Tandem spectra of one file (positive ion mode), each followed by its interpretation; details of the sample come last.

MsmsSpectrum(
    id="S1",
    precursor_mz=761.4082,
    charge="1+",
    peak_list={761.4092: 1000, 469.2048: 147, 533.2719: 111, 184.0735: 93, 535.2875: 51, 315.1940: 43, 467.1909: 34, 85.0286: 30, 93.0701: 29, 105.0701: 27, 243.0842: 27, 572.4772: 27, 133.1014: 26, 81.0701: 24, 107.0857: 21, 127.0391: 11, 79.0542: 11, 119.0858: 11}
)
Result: Low-mass fragments fit 133.1014 C10H13+, 127.0391 C6H7O3+, 119.0858 C9H11+, 107.0857 C8H11+, 105.0701 C8H9+, 93.0701 C7H9+, 85.0286 C4H5O2+, 81.0701 C6H9+, 79.0542 C6H7+. Eluted at 5.0 min.

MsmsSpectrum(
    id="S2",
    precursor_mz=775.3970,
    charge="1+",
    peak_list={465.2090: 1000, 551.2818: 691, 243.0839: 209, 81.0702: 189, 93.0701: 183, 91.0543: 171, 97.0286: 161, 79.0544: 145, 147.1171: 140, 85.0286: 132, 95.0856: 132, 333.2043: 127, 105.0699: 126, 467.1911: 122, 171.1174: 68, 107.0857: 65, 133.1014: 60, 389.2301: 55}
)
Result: Low-mass fragments fit 171.1174 C13H15+, 147.1171 C11H15+, 133.1014 C10H13+, 107.0857 C8H11+, 105.0699 C8H9+, 97.0286 C5H5O2+, 95.0856 C7H11+, 93.0701 C7H9+, 91.0543 C7H7+, 85.0286 C4H5O2+, 81.0702 C6H9+, 79.0544 C6H7+. Commonly read as 91.0543 (benzyl or tropylium), though other structures fit. Eluted at 5.0 min.

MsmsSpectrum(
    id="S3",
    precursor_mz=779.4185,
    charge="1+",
    peak_list={693.3463: 1000, 779.4197: (771, "precursor"), 469.2054: 239, 525.2290: (165, "C24H38NaO11+"), 184.0736: (139, "C9H12O4+•"), 761.4041: 106, 385.1841: (99, "C17H30NaO8+"), 465.2115: 58, 301.0887: (58, "C11H18NaO8+"), 535.2922: (53, "C29H43O9+"), 81.0702: (51, "C6H9+"), 331.2628: (43, "C22H35O2+"), 185.0418: 36, 607.3073: 35, 243.0843: 33, 151.1117: 24}
)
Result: Ion C39H64NaO14+, likely [M+Na]+ of C39H64O14; structure open. Estimated probability 0.85. Eluted at 5.0 min.

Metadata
Species: Cucumis melo
Mass spectrometer: Q Exactive
Treatment: uninoculated control
Material: leaf 5
Title: bacterized plants
